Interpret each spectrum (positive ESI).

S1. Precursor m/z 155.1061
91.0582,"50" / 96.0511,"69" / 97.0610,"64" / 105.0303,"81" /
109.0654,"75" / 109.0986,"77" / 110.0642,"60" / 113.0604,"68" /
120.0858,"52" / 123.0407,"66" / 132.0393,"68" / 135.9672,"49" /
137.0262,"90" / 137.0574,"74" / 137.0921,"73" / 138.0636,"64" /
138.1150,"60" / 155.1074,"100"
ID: Best ion formula, uncertain: C9H15O2+. A better scan would help confirm this. Some main peaks are unassigned, so the spectrum may be mixed. It comes off at 89 s.

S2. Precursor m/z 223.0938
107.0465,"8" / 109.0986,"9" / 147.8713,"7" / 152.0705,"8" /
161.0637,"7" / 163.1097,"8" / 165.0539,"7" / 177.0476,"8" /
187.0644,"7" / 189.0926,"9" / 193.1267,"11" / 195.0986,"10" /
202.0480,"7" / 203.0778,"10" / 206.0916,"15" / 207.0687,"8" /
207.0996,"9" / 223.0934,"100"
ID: Best ion formula, uncertain: C10H16NaO4+. A better scan would help confirm this. It comes off at 115 s.

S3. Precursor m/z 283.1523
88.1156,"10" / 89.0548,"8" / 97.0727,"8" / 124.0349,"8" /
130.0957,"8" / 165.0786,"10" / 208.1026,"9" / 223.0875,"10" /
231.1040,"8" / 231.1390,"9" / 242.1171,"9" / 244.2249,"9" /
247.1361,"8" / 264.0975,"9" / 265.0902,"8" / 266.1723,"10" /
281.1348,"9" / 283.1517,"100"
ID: Best ion formula, uncertain: C13H24NaO5+. This spectrum alone may not be enough to confirm it. It comes off at 126 s.

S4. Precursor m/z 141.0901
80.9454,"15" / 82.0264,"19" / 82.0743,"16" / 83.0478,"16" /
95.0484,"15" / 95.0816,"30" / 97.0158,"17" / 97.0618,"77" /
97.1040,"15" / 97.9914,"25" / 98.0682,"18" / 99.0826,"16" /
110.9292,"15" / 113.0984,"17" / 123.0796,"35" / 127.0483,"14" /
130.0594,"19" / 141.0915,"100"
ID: Composition C8H13O2+; not identified further. A better scan would help confirm this. It comes off at 102 s.

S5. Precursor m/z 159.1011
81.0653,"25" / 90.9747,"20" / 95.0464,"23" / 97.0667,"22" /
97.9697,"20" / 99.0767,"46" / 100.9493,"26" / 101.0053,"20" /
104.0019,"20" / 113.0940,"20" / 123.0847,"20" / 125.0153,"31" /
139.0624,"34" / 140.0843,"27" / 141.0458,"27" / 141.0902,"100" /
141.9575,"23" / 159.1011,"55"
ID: Best ion formula, uncertain: C8H15O3+. Some main peaks are unassigned, so the spectrum may be mixed. It comes off at 87 s.

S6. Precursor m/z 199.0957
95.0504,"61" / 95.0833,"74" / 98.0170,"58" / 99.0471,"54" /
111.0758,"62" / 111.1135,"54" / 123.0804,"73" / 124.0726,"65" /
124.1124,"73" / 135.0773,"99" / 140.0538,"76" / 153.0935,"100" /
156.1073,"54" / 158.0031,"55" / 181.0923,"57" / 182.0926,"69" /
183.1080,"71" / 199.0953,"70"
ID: Best ion formula, uncertain: C10H15O4+. A better scan would help confirm this. Some main peaks are unassigned, so the spectrum may be mixed. It comes off at 90 s.

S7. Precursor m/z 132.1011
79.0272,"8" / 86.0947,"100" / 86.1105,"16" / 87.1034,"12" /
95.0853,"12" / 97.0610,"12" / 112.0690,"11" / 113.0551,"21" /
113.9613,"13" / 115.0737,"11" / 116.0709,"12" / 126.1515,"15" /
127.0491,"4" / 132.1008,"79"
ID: Composition C6H14NO2+; not identified further. A better scan would help confirm this. It comes off at 88 s.

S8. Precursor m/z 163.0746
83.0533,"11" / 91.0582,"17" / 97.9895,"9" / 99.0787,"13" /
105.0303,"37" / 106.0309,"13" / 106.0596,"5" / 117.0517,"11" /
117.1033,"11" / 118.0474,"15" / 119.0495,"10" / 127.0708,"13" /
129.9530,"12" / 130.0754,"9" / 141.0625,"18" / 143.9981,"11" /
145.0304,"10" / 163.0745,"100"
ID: Best ion formula, uncertain: C10H11O2+. A better scan would help confirm this. Some main peaks are unassigned, so the spectrum may be mixed. It comes off at 88 s.

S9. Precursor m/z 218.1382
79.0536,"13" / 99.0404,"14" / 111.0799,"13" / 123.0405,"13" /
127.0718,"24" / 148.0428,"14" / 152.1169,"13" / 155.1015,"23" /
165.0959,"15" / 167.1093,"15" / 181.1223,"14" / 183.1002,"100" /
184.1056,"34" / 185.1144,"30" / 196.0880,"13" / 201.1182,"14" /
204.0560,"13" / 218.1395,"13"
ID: Best ion formula, uncertain: C10H20NO4+. Some main peaks are unassigned, so the spectrum may be mixed. It comes off at 109 s.

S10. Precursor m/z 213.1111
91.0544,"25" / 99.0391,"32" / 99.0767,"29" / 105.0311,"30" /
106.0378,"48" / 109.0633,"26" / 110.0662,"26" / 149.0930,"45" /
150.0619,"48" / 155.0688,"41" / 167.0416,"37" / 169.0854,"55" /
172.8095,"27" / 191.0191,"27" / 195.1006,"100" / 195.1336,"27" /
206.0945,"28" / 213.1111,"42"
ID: Best ion formula, uncertain: C11H17O4+. A better scan would help confirm this. Some main peaks are unassigned, so the spectrum may be mixed. It comes off at 114 s.

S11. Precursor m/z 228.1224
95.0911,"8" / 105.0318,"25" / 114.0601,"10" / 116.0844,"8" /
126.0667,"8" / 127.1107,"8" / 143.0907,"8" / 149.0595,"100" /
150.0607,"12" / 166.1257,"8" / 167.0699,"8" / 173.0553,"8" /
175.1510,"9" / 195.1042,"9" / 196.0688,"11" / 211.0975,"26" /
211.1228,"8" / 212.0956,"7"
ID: Best ion formula, uncertain: C11H18NO4+. It comes off at 96 s.
Chance of each structure for C11H14O4 [M+NH4]+: 13% 2-(2-Hydroxyethoxy)ethyl benzoate, O=C(OCCOCCO)c1ccccc1; 87% something else
Assigned peaks: 127.1107 = C8H15O+; 149.0595 = C9H9O2+; 167.0699 = C9H11O3+

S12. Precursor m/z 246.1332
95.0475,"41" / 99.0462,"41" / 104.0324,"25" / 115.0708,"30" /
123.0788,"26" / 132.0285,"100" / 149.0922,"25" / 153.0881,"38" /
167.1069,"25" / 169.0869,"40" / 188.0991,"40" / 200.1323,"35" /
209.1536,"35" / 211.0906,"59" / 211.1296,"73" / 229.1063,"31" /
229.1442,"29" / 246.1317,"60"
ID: Best ion formula, uncertain: C11H20NO5+. Some main peaks are unassigned, so the spectrum may be mixed. It comes off at 123 s.

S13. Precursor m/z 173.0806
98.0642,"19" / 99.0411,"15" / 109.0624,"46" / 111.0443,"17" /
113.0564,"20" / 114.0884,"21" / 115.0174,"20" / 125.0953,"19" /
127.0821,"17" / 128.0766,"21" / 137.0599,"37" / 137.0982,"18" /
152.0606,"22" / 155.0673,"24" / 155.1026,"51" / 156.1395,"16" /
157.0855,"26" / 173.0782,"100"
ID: Mass differences fit 2 H2O to 137.0599. Low-mass fragments fit 157.0855 C8H13O3+, 111.0443 C6H7O2+. It comes off at 102 s.

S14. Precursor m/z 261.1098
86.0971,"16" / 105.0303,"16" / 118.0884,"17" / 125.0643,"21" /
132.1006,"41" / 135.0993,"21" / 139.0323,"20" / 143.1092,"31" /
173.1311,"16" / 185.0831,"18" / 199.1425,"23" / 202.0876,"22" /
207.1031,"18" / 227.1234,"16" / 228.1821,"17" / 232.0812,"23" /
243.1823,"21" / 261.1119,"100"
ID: Low-mass fragments fit 173.1311 C13H17+, 86.0971 C5H12N+. Possible markers: 86.0971 (leucine or isoleucine immonium). It comes off at 89 s.

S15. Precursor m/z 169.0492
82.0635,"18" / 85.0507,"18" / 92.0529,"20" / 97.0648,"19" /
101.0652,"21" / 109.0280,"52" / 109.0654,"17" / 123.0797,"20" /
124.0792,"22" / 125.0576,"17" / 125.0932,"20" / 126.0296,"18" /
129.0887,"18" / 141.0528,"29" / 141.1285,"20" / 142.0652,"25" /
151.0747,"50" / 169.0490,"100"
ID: Likely formula C8H8O4 ([M+H]+, ion C8H9O4+). Some main peaks are unassigned, so the spectrum may be mixed. It comes off at 94 s.

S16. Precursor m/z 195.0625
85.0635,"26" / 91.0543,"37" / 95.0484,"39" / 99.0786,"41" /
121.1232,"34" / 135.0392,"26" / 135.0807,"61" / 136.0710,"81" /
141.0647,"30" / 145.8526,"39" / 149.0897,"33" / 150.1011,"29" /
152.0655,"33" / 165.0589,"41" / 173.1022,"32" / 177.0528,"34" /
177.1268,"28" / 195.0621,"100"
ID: Composition C8H12NaO4+; not identified further. Another ion of the same compound would help confirm this. Some main peaks are unassigned, so the spectrum may be mixed. It comes off at 102 s.

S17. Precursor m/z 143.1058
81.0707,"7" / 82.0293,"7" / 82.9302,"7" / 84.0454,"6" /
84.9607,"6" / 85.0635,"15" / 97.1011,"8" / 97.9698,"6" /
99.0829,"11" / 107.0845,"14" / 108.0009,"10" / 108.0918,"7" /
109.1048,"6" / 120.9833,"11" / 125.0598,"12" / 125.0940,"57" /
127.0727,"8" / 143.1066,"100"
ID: Composition C8H15O2+; not identified further. A better scan would help confirm this. It comes off at 98 s.

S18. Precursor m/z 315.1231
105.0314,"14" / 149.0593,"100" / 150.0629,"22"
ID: Best ion formula, uncertain: C18H19O5+. Another ion of the same compound would help confirm this. It comes off at 117 s.
Assigned peaks: 149.0593 = C9H9O2+

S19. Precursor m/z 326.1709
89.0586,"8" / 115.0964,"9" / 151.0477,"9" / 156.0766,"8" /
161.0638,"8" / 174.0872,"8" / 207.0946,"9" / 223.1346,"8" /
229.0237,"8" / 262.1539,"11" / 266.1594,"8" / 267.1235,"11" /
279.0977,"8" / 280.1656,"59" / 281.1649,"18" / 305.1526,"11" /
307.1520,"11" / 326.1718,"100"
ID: Mass differences fit CH2O2 + H2O to 262.1539. Low-mass fragments fit 115.0964 C4H11N4+, 89.0586 C4H9O2+. It comes off at 123 s.

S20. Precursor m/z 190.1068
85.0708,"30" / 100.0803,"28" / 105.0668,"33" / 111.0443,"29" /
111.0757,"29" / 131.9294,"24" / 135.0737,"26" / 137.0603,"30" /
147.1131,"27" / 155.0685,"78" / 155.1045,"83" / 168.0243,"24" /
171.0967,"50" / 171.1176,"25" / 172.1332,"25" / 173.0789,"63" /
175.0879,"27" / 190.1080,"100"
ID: Best ion formula, uncertain: C8H16NO4+. A better scan would help confirm this. Some main peaks are unassigned, so the spectrum may be mixed. It comes off at 108 s.

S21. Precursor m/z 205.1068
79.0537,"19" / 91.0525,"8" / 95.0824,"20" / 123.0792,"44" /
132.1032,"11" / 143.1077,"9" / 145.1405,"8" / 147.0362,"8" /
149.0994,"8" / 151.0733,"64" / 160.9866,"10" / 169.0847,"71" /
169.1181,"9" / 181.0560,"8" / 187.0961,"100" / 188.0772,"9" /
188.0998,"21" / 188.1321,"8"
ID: Best ion formula, uncertain: C9H17O5+. A better scan would help confirm this. It comes off at 122 s.
Assigned peaks: 79.0537 = C6H7+; 123.0792 = C8H11O+; 169.0847 = C9H13O3+; 187.0961 = C9H15O4+

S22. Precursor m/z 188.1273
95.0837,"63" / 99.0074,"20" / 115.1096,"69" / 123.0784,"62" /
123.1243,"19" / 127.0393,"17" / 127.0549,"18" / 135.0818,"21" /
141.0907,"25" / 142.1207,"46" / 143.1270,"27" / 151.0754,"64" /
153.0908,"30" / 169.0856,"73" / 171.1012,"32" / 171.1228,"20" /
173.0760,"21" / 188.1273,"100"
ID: Composition C9H18NO3+; not identified further. A better scan would help confirm this. Some main peaks are unassigned, so the spectrum may be mixed. It comes off at 119 s.

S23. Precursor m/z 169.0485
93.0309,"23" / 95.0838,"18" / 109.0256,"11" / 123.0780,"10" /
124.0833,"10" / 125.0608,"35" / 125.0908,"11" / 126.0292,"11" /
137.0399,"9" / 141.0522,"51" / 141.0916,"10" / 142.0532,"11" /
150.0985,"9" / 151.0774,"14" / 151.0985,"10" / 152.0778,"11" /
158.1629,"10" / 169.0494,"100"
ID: Composition C8H9O4+; not identified further. A better scan would help confirm this. It comes off at 119 s.

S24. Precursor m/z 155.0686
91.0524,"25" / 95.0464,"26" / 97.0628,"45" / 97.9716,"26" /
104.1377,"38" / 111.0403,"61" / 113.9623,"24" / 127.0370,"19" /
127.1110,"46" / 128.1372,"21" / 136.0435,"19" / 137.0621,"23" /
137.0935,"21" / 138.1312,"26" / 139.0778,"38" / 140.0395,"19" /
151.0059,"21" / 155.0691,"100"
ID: Mass differences fit C2H4 to 127.0370, C2H4O2 to 95.0464, CH2O2 + H2O to 91.0524. It comes off at 108 s.

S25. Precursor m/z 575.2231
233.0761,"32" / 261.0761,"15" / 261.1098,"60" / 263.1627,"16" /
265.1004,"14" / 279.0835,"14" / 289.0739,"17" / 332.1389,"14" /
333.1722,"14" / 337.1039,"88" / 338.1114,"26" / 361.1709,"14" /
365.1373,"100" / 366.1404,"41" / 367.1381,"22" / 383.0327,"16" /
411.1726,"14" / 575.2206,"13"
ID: Best ion formula, uncertain: C31H36NaO9+. A better scan would help confirm this. It comes off at 90 s.
Assigned peaks: 233.0761 = C11H14NaO4+; 261.0761 = C14H13O5+; 263.1627 = C16H23O3+; 265.1004 = C21H13+; 338.1114 = C18H19NaO5+•; 365.1373 = C22H21O5+; 367.1381 = C18H23O8+; 575.2206 = precursor

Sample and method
Sample origin: Homo sapiens
Instrument: maXis
Preparation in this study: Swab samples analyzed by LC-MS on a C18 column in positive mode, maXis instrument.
Method: C18 column, positive mode, maXis
Material: skin swab, chest
Data set: Surferbiome London
